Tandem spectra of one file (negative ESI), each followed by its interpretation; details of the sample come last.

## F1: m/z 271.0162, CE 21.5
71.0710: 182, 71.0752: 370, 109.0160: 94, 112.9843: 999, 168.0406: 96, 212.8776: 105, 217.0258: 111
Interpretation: Reads as inorganic or metal-containing ion. A better scan would help confirm this. RT = 21.9 min

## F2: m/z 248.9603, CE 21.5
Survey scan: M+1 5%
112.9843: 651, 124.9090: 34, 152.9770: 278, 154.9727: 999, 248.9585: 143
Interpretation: Reads as inorganic or metal-containing ion. RT = 21.9 min

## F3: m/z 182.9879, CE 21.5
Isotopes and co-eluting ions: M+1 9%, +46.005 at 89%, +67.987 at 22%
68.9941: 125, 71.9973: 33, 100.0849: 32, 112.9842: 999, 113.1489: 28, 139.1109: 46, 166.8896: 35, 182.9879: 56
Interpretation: Reads as inorganic or metal-containing ion. A better scan would help confirm this. RT = 21.9 min

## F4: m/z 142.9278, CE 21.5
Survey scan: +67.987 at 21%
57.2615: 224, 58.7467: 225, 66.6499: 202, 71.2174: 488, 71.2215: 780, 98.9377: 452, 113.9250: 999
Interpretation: Reads as inorganic or metal-containing ion. A better scan would help confirm this. RT = 22.0 min

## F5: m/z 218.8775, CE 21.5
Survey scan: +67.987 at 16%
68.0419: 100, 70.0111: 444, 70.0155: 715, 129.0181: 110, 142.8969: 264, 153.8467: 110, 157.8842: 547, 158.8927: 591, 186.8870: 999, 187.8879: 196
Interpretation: Reads as inorganic or metal-containing ion. RT = 22.0 min

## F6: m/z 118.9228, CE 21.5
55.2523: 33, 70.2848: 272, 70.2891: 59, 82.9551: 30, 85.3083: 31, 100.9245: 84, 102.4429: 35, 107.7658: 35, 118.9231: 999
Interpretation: Reads as inorganic or metal-containing ion. A better scan would help confirm this. The spectrum may be mixed. RT = 22.0 min

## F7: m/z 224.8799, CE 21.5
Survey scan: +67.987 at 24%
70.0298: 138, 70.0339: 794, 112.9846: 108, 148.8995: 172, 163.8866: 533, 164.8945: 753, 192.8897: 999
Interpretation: Reads as inorganic or metal-containing ion. RT = 22.0 min

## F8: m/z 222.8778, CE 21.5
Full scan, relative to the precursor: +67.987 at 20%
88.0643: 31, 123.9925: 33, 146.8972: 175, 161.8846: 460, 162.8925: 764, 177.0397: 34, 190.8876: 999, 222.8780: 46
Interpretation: Reads as inorganic or metal-containing ion. RT = 22.0 min

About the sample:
Organism or sample type: Solanum lycopersicum
Acquired on: Thermo Q Exactive Plus Orbitrap
Method: C30 reversed phase, negative mode
Material: roots
Extract: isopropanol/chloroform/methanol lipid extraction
Treatment: hypoxia (48 h waterlogging)
Strain: Moneymaker
Sample: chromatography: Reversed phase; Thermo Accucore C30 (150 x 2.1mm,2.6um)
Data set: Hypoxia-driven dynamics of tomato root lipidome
